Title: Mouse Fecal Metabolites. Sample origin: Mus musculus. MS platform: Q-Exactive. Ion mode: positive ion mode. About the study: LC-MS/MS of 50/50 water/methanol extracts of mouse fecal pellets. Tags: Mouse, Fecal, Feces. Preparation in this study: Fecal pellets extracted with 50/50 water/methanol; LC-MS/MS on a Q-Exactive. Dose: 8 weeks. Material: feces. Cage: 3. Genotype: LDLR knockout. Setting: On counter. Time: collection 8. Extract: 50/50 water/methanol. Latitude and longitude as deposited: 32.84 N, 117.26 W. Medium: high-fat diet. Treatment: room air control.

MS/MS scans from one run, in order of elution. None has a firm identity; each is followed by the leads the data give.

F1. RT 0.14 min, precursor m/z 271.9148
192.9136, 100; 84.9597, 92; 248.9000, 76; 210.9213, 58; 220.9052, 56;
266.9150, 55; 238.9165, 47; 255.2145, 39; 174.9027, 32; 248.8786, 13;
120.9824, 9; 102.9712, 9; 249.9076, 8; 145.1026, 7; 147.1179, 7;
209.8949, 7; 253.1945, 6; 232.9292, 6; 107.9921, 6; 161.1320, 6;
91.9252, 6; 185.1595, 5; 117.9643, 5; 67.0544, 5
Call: Likely inorganic or metal-containing ion. Estimated probability 0.80.

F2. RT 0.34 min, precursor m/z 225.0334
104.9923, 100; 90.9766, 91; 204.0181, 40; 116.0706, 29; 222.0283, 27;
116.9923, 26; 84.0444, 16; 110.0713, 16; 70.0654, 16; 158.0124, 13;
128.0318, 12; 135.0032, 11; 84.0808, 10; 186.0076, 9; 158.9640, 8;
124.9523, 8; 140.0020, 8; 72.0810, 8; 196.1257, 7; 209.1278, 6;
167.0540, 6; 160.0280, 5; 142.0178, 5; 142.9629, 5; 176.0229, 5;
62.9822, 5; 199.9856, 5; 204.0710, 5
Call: Fragments with one fitting formula: 84.0444 C4H6NO+. Often a marker: 84.0444 (glutamate or glutamine fragment); isomers are possible.

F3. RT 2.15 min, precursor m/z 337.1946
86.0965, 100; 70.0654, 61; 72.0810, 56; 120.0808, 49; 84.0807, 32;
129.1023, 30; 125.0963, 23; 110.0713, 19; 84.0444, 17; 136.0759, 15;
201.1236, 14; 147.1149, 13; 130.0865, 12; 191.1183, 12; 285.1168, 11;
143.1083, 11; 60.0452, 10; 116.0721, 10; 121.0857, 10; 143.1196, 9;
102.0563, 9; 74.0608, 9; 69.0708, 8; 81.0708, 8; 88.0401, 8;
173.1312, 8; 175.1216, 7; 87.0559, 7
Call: Ion formula probably C17H26N3O4+. What was isolated is the M+1 isotope of that ion. Estimated probability 0.55.

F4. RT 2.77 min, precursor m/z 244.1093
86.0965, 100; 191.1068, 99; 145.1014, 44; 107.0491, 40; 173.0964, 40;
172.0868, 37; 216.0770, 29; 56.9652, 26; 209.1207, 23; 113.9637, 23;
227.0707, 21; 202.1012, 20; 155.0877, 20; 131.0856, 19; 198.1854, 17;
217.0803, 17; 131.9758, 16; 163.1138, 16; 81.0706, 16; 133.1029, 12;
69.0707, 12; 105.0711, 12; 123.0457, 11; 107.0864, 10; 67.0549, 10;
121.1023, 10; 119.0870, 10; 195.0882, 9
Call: Candidate ion formulas, none certain: C11H19NO3P+ (54% of fragment height). Mass differences fit C2H4 to 216.0770. Fragments with one fitting formula: 145.1014 C11H13+, 131.0856 C10H11+, 121.1023 C9H13+, 107.0864 C8H11+, 86.0965 C5H12N+, 81.0706 C6H9+, 69.0707 C5H9+, 67.0549 C5H7+. Often a marker: 86.0965 (leucine or isoleucine immonium); isomers are possible.

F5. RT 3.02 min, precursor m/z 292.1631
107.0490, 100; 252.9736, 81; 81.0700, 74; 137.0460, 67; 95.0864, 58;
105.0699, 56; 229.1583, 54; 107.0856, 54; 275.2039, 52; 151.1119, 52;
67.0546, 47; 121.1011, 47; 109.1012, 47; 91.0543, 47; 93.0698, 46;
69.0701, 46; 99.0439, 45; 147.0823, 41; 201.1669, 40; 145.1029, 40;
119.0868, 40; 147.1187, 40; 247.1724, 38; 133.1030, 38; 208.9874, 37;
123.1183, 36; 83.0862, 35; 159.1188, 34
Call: Fragments with one fitting formula: 121.1011 C9H13+, 109.1012 C8H13+, 107.0856 C8H11+, 105.0699 C8H9+, 95.0864 C7H11+, 93.0698 C7H9+, 91.0543 C7H7+, 83.0862 C6H11+, 81.0700 C6H9+, 69.0701 C5H9+, 67.0546 C5H7+. Often a marker: 91.0543 (benzyl or tropylium); isomers are possible.

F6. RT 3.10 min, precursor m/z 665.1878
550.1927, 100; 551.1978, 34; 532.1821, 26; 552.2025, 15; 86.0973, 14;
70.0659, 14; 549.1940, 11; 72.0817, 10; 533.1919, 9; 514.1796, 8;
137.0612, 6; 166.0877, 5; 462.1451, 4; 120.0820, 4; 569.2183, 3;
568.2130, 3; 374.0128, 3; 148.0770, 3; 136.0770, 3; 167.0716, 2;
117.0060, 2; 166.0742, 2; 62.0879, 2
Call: Fragments with one fitting formula: 86.0973 C5H12N+, 72.0817 C4H10N+, 70.0659 C4H8N+.

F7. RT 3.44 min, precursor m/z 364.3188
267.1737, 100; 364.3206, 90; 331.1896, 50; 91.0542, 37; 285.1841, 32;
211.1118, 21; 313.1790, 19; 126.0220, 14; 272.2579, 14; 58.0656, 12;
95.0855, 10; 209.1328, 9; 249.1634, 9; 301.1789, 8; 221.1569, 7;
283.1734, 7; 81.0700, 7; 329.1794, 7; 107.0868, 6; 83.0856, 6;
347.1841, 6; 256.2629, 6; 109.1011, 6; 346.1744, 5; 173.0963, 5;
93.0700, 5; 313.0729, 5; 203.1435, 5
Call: Ion formula probably C23H42NO2+. This scan alone may not settle the call. Some main peaks are unassigned, so the spectrum may be mixed.

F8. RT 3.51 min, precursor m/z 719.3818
371.1824, 100 [C20H28NaO5+]; 353.1719, 53 [C20H26NaO4+]; 372.1859, 24; 354.1759, 12; 373.1971, 10;
137.0600, 6 [C8H9O2+]; 371.1173, 3; 86.0972, 3; 120.0819, 2
Call: Ion formula probably C40H56NaO10+. Estimated probability 0.88.

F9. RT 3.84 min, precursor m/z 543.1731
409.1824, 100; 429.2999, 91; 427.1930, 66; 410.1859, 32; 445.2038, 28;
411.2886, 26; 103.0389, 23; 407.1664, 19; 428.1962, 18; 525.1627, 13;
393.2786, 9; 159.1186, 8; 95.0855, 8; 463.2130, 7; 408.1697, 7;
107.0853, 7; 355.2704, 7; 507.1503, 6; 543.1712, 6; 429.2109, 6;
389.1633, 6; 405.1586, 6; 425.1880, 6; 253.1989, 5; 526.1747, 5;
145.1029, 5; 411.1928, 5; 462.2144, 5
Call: Mass differences fit H2O to 525.1627. Fragments with one fitting formula: 107.0853 C8H11+, 103.0389 C4H7O3+, 95.0855 C7H11+.

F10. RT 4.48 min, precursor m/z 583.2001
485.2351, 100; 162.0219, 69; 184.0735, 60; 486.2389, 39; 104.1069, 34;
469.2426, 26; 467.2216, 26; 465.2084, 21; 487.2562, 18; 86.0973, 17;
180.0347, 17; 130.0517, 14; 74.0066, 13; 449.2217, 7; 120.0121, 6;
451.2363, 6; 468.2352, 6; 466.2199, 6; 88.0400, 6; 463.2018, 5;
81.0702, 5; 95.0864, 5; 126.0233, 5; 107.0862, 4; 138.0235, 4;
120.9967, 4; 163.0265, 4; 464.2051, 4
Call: Fragments with one fitting formula: 104.1069 C5H14NO+, 88.0400 C3H6NO2+, 86.0973 C5H12N+, 81.0702 C6H9+. Often a marker: 104.1069 (choline); isomers are possible.

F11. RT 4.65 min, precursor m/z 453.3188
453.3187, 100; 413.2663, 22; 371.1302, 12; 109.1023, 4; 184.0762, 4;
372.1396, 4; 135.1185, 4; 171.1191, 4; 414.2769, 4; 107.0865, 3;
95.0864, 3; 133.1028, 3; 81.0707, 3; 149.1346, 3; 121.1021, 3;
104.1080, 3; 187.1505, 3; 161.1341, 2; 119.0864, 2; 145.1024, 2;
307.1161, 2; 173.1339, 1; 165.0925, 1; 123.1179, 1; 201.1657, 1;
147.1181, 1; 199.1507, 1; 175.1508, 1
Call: Fragments with one fitting formula: 123.1179 C9H15+, 121.1021 C9H13+, 119.0864 C9H11+, 109.1023 C8H13+, 107.0865 C8H11+, 104.1080 C5H14NO+, 95.0864 C7H11+, 81.0707 C6H9+.

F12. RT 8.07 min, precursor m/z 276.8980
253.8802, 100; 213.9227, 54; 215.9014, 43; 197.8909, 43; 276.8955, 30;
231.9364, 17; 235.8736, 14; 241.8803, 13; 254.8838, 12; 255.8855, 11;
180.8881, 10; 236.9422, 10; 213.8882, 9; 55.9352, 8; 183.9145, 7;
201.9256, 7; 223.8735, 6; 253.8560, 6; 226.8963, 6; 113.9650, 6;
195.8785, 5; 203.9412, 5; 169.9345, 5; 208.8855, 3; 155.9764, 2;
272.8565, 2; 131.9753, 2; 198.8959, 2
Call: Likely inorganic or metal-containing ion. Estimated probability 0.80.

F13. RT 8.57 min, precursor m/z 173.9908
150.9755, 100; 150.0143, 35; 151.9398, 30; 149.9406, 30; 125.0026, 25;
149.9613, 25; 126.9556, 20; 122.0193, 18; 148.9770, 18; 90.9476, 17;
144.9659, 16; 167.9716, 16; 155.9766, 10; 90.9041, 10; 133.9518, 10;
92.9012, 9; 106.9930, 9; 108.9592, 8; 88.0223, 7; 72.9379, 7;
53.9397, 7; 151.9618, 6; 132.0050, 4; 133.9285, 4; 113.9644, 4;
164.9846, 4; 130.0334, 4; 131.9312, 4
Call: Likely inorganic or metal-containing ion. Estimated probability 0.80.
